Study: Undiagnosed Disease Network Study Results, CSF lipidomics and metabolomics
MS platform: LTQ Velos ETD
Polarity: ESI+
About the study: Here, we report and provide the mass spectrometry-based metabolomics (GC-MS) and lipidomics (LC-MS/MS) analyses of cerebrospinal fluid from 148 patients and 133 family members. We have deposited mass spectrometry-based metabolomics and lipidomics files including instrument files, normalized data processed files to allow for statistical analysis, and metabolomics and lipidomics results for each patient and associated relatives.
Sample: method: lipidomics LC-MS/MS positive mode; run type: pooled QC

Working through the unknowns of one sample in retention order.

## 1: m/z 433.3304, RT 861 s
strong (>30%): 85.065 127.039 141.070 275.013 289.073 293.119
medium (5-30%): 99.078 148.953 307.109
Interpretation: Best ion formula, uncertain: C27H45O4+. A better scan would help confirm this. Much of the strong signal is not assigned to this ion.

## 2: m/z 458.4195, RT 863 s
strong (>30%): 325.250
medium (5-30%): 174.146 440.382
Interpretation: Ion formula C27H56NO4+; adduct and structure open. A better scan would help confirm this. Much of the strong signal is not assigned to this ion.

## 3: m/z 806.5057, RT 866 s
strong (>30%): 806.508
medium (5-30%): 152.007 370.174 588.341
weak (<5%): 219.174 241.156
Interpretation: Tentatively CC(C)Cc1cc(Cn2c(=O)n(Cc3cc(CC(C)C)c(O)c(C(C)(C)C)c3)c(=O)n(Cc3cc(CC(C)C)c(O)c(C(C)(C)C)c3)c2=O)cc(C(C)(C)C)c1O or a related isomer (C48H69N3O6, [M+Na]+). Class: Benzene and substituted derivatives.
Structure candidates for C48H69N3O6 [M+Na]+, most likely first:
- Irganox 3114, CC(C)(C)c1cc(Cn2c(=O)n(Cc3cc(C(C)(C)C)c(O)c(C(C)(C)C)c3)c(=O)n(Cc3cc(C(C)(C)C)c(O)c(C(C)(C)C)c3)c2=O)cc(C(C)(C)C)c1O 30%
- CC(C)Cc1cc(Cn2c(=O)n(Cc3cc(CC(C)C)c(O)c(C(C)(C)C)c3)c(=O)n(Cc3cc(CC(C)C)c(O)c(C(C)(C)C)c3)c2=O)cc(C(C)(C)C)c1O 3%
- something else 67%
Peak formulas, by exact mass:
- 806.508 precursor
- 370.174 C18H25N3NaO4+
- 241.156 C15H22NaO+
- 219.174 C15H23O+
- 152.007 C3H3N3NaO3+

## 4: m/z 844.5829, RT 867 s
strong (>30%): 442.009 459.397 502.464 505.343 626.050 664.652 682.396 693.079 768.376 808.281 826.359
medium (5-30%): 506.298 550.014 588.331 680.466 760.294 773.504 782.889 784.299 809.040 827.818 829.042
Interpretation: Best ion formula, uncertain: C49H83NO8P+. Much of the strong signal is not assigned to this ion.

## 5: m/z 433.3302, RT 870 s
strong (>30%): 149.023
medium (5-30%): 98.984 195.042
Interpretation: Best ion formula, uncertain: C27H45O4+. Class: Benzene and substituted derivatives.
Peak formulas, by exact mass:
- 149.023 C8H5O3+

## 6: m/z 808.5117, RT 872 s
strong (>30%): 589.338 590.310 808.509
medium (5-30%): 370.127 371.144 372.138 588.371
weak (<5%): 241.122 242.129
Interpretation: Best ion formula, uncertain: C48H69N3NaO6+. The selected precursor is its M+2 isotope peak.

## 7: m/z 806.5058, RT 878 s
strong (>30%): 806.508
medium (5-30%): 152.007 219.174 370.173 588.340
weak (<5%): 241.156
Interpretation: Tentatively CC(C)Cc1cc(Cn2c(=O)n(Cc3cc(CC(C)C)c(O)c(C(C)(C)C)c3)c(=O)n(Cc3cc(CC(C)C)c(O)c(C(C)(C)C)c3)c2=O)cc(C(C)(C)C)c1O or a related isomer (C48H69N3O6, [M+Na]+). Class: Benzene and substituted derivatives.
Structure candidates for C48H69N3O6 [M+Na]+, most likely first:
- Irganox 3114, CC(C)(C)c1cc(Cn2c(=O)n(Cc3cc(C(C)(C)C)c(O)c(C(C)(C)C)c3)c(=O)n(Cc3cc(C(C)(C)C)c(O)c(C(C)(C)C)c3)c2=O)cc(C(C)(C)C)c1O 30%
- CC(C)Cc1cc(Cn2c(=O)n(Cc3cc(CC(C)C)c(O)c(C(C)(C)C)c3)c(=O)n(Cc3cc(CC(C)C)c(O)c(C(C)(C)C)c3)c2=O)cc(C(C)(C)C)c1O 3%
- something else 67%
Peak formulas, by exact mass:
- 806.508 precursor
- 588.340 C33H47N3NaO5+
- 370.173 C18H25N3NaO4+
- 241.156 C15H22NaO+
- 219.174 C15H23O+
- 152.007 C3H3N3NaO3+

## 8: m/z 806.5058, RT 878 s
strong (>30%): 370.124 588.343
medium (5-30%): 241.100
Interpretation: Tentatively Irganox 3114, CC(C)(C)c1cc(Cn2c(=O)n(Cc3cc(C(C)(C)C)c(O)c(C(C)(C)C)c3)c(=O)n(Cc3cc(C(C)(C)C)c(O)c(C(C)(C)C)c3)c2=O)cc(C(C)(C)C)c1O (C48H69N3O6, [M+Na]+).
Structure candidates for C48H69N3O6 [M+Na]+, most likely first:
- Irganox 3114, CC(C)(C)c1cc(Cn2c(=O)n(Cc3cc(C(C)(C)C)c(O)c(C(C)(C)C)c3)c(=O)n(Cc3cc(C(C)(C)C)c(O)c(C(C)(C)C)c3)c2=O)cc(C(C)(C)C)c1O 51%
- something else 49%
Peak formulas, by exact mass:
- 241.100 C19H13+

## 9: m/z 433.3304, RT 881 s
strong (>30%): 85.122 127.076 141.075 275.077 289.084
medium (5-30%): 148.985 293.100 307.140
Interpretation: Best ion formula, uncertain: C27H45O4+. A better scan would help confirm this. Much of the strong signal is not assigned to this ion.

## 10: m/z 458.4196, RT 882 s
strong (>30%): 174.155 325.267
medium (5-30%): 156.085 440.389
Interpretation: Best ion formula, uncertain: C27H56NO4+. A better scan would help confirm this. Much of the strong signal is not assigned to this ion.

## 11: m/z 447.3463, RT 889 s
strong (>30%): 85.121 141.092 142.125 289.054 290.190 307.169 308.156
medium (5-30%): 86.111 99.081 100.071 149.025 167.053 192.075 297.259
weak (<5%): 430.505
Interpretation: Best ion formula, uncertain: C28H47O4+. A better scan would help confirm this. Much of the strong signal is not assigned to this ion.

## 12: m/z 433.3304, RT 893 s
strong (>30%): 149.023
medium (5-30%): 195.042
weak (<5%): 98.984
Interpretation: Best ion formula, uncertain: C27H45O4+. Class: Benzene and substituted derivatives.
Peak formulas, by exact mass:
- 149.023 C8H5O3+

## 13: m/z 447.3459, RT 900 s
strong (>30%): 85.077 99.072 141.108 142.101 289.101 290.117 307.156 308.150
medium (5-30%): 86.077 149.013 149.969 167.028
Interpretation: Ion formula C28H47O4+; adduct and structure open. A better scan would help confirm this. Much of the strong signal is not assigned to this ion.

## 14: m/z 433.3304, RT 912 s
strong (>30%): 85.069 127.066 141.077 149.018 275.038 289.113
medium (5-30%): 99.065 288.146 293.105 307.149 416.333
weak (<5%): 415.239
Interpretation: Best ion formula, uncertain: C27H45O4+. A better scan would help confirm this. Much of the strong signal is not assigned to this ion.

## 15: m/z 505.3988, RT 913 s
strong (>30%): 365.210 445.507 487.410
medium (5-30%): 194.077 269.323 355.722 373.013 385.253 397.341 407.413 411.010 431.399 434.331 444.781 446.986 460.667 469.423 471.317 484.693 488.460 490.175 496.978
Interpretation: Best ion formula, uncertain: C30H53N2O4+. A better scan would help confirm this. Much of the strong signal is not assigned to this ion.

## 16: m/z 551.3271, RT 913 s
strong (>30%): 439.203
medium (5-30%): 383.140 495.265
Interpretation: Tentatively bis(2,4-ditert-butylphenyl) phenyl phosphate, CC(C)(C)c1ccc(OP(=O)(Oc2ccccc2)Oc2ccc(C(C)(C)C)cc2C(C)(C)C)c(C(C)(C)C)c1 (C34H47O4P, [M+H]+). Class: Organic phosphoric acids and derivatives.
Structure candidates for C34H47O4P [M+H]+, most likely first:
- bis(2,4-ditert-butylphenyl) phenyl phosphate, CC(C)(C)c1ccc(OP(=O)(Oc2ccccc2)Oc2ccc(C(C)(C)C)cc2C(C)(C)C)c(C(C)(C)C)c1 55%
- something else 45%
Peak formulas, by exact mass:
- 495.265 C30H40O4P+
- 439.203 C26H32O4P+
- 383.140 C22H24O4P+

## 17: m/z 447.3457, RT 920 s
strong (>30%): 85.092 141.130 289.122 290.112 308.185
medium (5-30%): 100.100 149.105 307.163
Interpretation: Best ion formula, uncertain: C28H47O4+. A better scan would help confirm this. Much of the strong signal is not assigned to this ion.

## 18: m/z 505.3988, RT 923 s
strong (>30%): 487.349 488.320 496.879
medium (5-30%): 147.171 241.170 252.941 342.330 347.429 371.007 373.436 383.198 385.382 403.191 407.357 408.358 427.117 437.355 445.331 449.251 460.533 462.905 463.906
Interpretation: Best ion formula, uncertain: C30H53N2O4+. A better scan would help confirm this. Much of the strong signal is not assigned to this ion.

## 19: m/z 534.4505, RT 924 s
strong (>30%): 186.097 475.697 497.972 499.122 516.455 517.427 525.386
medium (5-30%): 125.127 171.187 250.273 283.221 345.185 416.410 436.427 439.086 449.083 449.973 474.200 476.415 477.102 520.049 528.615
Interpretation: Best ion formula, uncertain: C33H60NO4+. Much of the strong signal is not assigned to this ion.

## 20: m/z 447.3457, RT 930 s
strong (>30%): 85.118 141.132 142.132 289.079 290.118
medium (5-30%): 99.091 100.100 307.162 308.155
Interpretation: Best ion formula, uncertain: C28H47O4+. A better scan would help confirm this. Much of the strong signal is not assigned to this ion.

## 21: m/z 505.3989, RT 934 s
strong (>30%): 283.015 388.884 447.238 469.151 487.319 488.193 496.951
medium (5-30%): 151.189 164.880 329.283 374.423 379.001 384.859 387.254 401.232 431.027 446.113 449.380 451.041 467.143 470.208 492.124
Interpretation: Best ion formula, uncertain: C30H53N2O4+. A better scan would help confirm this. Much of the strong signal is not assigned to this ion.

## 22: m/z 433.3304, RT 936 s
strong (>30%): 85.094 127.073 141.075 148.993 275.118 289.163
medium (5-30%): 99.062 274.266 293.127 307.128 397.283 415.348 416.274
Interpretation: Best ion formula, uncertain: C27H45O4+. A better scan would help confirm this. Much of the strong signal is not assigned to this ion.
